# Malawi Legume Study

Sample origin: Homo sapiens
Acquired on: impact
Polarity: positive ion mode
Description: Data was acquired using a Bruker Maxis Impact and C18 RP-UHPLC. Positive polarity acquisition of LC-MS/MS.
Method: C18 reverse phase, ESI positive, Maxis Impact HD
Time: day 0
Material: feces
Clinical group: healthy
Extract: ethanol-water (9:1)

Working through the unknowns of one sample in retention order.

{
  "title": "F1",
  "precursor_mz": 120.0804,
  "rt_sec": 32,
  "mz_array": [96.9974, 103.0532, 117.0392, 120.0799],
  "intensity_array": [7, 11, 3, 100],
  "ann": ["", "C8H7+ loss of NH3", "", "C8H10N+ precursor"]
}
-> Ion formula probably C8H10N+.

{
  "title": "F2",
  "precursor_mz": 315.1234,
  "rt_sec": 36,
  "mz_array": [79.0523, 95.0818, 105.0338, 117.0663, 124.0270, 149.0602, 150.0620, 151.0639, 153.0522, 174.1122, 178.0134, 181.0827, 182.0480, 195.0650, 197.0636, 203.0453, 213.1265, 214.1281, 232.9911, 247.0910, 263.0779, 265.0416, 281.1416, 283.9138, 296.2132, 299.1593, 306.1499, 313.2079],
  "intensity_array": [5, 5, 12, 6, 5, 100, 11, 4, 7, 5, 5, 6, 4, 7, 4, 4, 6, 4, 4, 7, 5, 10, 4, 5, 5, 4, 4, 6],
  "ann": ["", "", "C7H5O+", "", "", "C9H9O2+ loss of C9H10O3", "", "", "", "", "", "", "", "C10H11O4+ loss of C8H8O", "", "", "C15H17O+ loss of C3H2O4", "", "", "", "", "", "", "", "", "", "", ""]
}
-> C18H19O5+; most likely C18H18O5 as [M+H]+. No structure assigned.
Ranked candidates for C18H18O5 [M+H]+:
Diethylene glycol dibenzoate, O=C(OCCOCCOC(=O)c1ccccc1)c1ccccc1: 0.45
none of these: 0.55

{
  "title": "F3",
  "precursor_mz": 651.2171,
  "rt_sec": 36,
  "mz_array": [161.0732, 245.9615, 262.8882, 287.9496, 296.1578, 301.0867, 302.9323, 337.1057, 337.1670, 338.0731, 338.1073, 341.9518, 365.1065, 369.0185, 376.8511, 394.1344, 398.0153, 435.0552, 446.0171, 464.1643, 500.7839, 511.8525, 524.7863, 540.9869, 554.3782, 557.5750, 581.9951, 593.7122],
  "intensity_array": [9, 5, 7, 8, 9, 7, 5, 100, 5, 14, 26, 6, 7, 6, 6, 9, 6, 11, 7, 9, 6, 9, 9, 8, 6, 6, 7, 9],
  "ann": ["", "", "", "", "", "C20H13O3+", "", "", "C18H25O6+", "", "", "", "", "C16H10NaO9+", "", "", "", "", "", "", "", "", "", "", "", "", "", ""]
}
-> Tentatively Diethylene glycol dibenzoate, O=C(OCCOCCOC(=O)c1ccccc1)c1ccccc1 (C18H18O5, [2M+Na]+). Another ion of the same compound would help confirm this.

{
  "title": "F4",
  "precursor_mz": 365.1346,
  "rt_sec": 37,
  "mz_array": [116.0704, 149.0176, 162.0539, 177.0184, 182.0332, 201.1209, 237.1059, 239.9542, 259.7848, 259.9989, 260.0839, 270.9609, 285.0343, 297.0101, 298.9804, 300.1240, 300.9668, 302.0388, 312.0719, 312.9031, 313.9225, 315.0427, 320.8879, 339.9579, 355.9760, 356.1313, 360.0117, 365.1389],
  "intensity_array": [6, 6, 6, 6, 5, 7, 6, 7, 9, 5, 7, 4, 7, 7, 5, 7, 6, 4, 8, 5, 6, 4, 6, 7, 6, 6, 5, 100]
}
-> Ion formula probably C20H22NaO5+. Another ion of the same compound would help confirm this.

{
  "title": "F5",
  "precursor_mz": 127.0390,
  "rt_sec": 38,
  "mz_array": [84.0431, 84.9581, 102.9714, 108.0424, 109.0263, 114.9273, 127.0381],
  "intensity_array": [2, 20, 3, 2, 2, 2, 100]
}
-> Likely inorganic or metal-containing ion.

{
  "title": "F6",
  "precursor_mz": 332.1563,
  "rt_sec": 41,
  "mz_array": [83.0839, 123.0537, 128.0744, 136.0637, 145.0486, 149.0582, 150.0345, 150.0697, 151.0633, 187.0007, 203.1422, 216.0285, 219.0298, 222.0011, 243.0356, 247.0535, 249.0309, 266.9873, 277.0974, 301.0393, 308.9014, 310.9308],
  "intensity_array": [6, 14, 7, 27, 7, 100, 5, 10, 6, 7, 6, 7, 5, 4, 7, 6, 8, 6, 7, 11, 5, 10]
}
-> Unknown.

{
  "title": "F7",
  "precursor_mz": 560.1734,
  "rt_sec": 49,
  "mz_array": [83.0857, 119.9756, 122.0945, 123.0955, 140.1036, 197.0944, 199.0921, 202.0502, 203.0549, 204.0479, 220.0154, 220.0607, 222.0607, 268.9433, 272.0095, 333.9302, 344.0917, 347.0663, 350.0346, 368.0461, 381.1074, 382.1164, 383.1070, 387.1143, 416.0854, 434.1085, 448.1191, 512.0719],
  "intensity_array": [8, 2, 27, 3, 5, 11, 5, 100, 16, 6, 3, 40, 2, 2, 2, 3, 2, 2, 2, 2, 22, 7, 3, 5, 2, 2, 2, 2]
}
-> Formula candidates: C25H31NNaO12+ (91% of fragment height). Small ions: 83.0857 C6H11+.

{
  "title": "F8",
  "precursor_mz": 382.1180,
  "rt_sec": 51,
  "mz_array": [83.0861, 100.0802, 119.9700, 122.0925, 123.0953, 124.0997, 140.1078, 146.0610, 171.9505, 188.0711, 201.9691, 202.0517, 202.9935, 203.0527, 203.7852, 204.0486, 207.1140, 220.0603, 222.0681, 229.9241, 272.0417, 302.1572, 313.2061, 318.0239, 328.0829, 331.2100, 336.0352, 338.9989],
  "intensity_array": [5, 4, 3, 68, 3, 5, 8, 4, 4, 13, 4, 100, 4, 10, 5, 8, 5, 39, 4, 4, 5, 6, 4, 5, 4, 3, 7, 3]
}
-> Ion formula probably C12H26N2NaO6S2+. What was isolated is the M+1 isotope of that ion.

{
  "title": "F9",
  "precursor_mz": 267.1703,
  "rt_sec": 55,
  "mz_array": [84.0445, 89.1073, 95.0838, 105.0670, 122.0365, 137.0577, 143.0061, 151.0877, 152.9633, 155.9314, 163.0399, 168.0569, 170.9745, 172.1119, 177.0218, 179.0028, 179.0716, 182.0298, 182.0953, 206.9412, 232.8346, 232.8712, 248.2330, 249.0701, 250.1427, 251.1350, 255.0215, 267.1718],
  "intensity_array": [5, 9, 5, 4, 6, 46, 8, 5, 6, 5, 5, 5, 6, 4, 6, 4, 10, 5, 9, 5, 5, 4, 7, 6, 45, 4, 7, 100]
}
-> Ion formula probably C14H23N2O3+.

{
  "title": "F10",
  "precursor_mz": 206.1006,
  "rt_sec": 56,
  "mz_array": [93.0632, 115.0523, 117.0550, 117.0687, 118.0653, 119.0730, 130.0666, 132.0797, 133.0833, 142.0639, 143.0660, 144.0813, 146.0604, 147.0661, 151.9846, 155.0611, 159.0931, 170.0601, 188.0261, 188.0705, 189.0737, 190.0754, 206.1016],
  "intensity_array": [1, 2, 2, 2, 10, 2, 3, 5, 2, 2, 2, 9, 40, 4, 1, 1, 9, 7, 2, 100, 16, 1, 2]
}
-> Small ions: 144.0813 C10H10N+, 118.0653 C8H8N+.

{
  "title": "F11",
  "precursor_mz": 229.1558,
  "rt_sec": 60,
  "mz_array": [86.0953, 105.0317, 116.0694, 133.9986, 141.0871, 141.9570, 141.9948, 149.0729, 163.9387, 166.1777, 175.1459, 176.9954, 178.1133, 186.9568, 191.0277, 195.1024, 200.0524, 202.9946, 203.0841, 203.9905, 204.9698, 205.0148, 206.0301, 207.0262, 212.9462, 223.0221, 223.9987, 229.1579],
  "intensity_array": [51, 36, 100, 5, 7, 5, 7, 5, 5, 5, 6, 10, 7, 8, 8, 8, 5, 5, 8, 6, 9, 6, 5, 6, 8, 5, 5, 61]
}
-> No confident match or formula.

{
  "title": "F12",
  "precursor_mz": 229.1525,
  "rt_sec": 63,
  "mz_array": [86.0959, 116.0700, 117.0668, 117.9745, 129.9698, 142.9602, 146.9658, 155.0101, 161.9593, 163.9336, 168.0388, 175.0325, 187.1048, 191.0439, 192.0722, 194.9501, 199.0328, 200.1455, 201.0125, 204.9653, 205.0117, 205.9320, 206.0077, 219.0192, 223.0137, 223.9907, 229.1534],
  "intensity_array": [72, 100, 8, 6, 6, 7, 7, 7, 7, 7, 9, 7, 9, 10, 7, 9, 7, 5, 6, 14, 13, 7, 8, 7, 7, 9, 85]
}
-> Small ions: 116.0700 C5H10NO2+, 86.0959 C5H12N+.

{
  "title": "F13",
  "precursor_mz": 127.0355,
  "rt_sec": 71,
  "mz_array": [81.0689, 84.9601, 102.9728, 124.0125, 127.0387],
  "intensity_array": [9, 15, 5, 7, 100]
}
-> Likely inorganic or metal-containing ion. A better scan would help confirm this.

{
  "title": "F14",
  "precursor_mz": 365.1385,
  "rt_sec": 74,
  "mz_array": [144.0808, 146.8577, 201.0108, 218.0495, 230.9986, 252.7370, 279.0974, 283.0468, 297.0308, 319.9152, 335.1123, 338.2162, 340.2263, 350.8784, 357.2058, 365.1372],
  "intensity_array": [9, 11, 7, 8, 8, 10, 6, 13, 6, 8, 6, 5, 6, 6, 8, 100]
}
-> Ion formula probably C20H22NaO5+. Another ion of the same compound would help confirm this.

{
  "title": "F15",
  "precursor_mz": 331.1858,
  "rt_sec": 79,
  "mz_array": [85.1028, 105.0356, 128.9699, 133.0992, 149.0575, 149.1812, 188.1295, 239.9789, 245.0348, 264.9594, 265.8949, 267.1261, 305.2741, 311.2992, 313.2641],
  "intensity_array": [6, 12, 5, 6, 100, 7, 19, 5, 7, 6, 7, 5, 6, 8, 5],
  "ann": ["", "", "", "", "C7H10NaO2+ loss of C11H18O2", "", "", "", "", "", "", "", "", "", ""]
}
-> Ion formula probably C18H28NaO4+. A better scan would help confirm this.
Ranked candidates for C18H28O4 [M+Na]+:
2-(2-heptoxyethoxy)ethyl benzoate, CCCCCCCOCCOCCOC(=O)c1ccccc1: 0.31
none of these: 0.69

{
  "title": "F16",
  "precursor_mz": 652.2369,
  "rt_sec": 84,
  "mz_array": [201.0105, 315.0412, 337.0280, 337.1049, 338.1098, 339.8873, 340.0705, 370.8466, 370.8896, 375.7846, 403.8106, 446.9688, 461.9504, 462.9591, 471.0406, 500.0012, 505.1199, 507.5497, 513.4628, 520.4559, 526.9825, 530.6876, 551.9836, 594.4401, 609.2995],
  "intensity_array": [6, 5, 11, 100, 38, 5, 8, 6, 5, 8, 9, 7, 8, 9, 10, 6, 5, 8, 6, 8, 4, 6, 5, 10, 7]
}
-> Formula candidates: C27H43NO15P+ (46% of fragment height).

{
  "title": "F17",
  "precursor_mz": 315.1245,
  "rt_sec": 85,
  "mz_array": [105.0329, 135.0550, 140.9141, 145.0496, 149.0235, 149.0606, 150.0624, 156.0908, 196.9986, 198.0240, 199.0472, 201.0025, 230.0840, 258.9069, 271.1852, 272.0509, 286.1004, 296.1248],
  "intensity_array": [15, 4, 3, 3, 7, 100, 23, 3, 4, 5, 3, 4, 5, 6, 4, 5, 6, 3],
  "ann": ["C7H5O+ benzoyl", "", "", "", "C8H5O3+ loss of C10H14O2", "C9H9O2+ (*CCOC(=O)c1ccccc1)", "", "", "", "", "", "", "", "", "", "", "", ""]
}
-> Likely Diethylene glycol dibenzoate, O=C(OCCOCCOC(=O)c1ccccc1)c1ccccc1 (C18H18O5, [M+H]+). A better scan would help confirm this.
Ranked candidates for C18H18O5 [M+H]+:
Diethylene glycol dibenzoate, O=C(OCCOCCOC(=O)c1ccccc1)c1ccccc1: 0.83
none of these: 0.17

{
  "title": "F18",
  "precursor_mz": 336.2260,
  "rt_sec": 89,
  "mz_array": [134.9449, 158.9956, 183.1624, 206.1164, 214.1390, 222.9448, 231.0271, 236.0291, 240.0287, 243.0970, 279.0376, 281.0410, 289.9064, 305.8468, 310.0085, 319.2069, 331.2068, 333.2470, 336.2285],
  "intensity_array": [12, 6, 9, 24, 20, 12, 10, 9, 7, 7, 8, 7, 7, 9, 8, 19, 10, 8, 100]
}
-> Ion formula probably C18H30N3O3+. A better scan would help confirm this.

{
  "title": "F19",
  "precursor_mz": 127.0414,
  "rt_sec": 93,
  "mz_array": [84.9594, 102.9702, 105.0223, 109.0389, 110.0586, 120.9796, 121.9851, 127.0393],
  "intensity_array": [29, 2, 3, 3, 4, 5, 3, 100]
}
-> Likely inorganic or metal-containing ion. A better scan would help confirm this.
